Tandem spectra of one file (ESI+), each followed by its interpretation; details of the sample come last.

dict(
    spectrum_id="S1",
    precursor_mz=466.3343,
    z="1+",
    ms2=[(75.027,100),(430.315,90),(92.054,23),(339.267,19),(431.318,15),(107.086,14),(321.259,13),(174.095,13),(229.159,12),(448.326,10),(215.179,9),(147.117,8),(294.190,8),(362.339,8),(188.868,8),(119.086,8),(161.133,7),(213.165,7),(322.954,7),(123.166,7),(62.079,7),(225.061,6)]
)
Tentatively CSCCNC(=O)CCC(C)C1CCC2C3CCC4CC(O)CCC4(C)C3CC(O)C12C or a related isomer (C27H47NO3S, [M+H]+). Likely class: Steroids and steroid derivatives. Estimated probability 0.52. It comes off at 357 s.
Ranked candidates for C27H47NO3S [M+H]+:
- CSCCNC(=O)CCC(C)C1CCC2C3CCC4CC(O)CCC4(C)C3CC(O)C12C, p=0.25
- CSCCNC(=O)CCC(C)C1CCC2C3C(O)CC4CC(O)CCC4(C)C3CCC12C, p=0.19
- none of these, p=0.56
Peak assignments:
- 448.326 = C27H46NO2S+ (loss of H2O)
- 430.315 = C27H44NOS+ (loss of 2 H2O)
- 321.259 = C24H33+
- 294.190 = C17H28NOS+
- 229.159 = C16H21O+
- 215.179 = C16H23+
- 213.165 = C16H21+
- 174.095 = C8H16NOS+
- 161.133 = C12H17+
- 147.117 = C11H15+
- 119.086 = C9H11+
- 107.086 = C8H11+
- 92.054 = C3H10NS+
- 75.027 = C3H7S+

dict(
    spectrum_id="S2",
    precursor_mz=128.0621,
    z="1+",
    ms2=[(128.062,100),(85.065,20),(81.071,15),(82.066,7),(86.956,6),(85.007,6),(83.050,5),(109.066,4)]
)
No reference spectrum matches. Formula: undetermined. It comes off at 350 s.

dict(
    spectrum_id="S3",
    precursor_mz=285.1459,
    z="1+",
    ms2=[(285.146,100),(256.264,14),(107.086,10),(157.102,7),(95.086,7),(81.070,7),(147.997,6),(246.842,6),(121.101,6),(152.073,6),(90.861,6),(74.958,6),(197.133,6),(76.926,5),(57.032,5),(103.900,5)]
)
Ion formula probably C16H22NaO3+. A better scan would help confirm this. It comes off at 350 s.

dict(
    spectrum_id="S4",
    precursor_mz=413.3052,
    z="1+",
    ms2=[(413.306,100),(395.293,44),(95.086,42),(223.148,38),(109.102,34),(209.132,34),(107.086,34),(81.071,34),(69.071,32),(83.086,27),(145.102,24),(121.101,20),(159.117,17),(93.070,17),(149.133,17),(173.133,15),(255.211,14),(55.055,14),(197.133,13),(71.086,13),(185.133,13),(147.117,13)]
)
Ion formula C27H41O3+; adduct and structure open. May be an in-source fragment. Estimated probability 1.00. It comes off at 357 s.
Peak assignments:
- 413.306 = precursor
- 255.211 = C19H27+
- 223.148 = C17H19+
- 209.132 = C16H17+
- 197.133 = C15H17+
- 185.133 = C14H17+
- 173.133 = C13H17+
- 159.117 = C12H15+
- 149.133 = C11H17+
- 147.117 = C11H15+
- 145.102 = C11H13+
- 121.101 = C9H13+
- 109.102 = C8H13+
- 107.086 = C8H11+
- 95.086 = C7H11+
- 93.070 = C7H9+
- 83.086 = C6H11+
- 81.071 = C6H9+
- 71.086 = C5H11+
- 69.071 = C5H9+
- 55.055 = C4H7+

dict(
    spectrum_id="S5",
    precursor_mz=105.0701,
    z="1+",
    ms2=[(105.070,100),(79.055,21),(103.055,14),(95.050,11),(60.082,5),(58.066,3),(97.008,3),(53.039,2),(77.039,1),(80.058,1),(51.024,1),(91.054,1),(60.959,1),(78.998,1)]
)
Ion formula C8H9+; adduct and structure open. It comes off at 349 s.

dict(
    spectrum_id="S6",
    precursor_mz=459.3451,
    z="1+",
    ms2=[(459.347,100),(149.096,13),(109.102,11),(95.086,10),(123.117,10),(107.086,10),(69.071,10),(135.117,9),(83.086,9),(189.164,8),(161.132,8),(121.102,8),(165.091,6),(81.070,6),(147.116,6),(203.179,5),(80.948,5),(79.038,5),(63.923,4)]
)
Ion formula probably C29H47O4+. A better scan would help confirm this. Estimated probability 0.67. It comes off at 353 s.
Peak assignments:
- 459.347 = precursor
- 203.179 = C15H23+
- 189.164 = C14H21+
- 165.091 = C10H13O2+
- 161.132 = C12H17+
- 149.096 = C10H13O+
- 135.117 = C10H15+
- 123.117 = C9H15+
- 121.102 = C9H13+
- 109.102 = C8H13+
- 107.086 = C8H11+
- 95.086 = C7H11+
- 83.086 = C6H11+
- 81.070 = C6H9+
- 69.071 = C5H9+

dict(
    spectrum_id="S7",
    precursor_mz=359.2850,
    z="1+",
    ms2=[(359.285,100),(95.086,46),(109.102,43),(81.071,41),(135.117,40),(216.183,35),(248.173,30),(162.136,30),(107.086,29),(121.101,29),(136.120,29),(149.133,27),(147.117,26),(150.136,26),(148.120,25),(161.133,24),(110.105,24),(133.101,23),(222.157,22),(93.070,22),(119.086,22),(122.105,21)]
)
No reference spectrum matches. Formula: undetermined. Small ions: 149.133 C11H17+, 147.117 C11H15+, 135.117 C10H15+, 133.101 C10H13+, 121.101 C9H13+, 119.086 C9H11+, 109.102 C8H13+, 107.086 C8H11+, 95.086 C7H11+, 93.070 C7H9+, 81.071 C6H9+. It comes off at 349 s.

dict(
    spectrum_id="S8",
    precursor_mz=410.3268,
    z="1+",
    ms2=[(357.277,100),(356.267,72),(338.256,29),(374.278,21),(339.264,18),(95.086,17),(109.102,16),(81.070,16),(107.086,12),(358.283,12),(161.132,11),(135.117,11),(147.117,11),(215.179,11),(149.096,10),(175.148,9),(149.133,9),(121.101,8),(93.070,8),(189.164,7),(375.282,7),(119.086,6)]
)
Ion formula C24H44NO4+; adduct and structure open. It comes off at 346 s.

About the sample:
Organism or sample type: Rattus norvegicus
Acquired on: Q Exactive
Study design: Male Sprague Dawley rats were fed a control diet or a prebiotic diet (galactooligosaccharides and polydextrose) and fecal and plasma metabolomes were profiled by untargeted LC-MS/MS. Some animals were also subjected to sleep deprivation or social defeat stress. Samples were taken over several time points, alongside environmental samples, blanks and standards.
Extract: methanol-water methanol-water (1:1)
Time: time point 4
Material: feces
Latitude and longitude as deposited: 42.06 N, 87.67 W
Sleep: ad libitum
Treatment: prebiotic diet (GOS and polydextrose)
Strain: Sprague Dawley
Method: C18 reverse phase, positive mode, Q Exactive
Study: ONR Primary - Stool and Plasma
Accession: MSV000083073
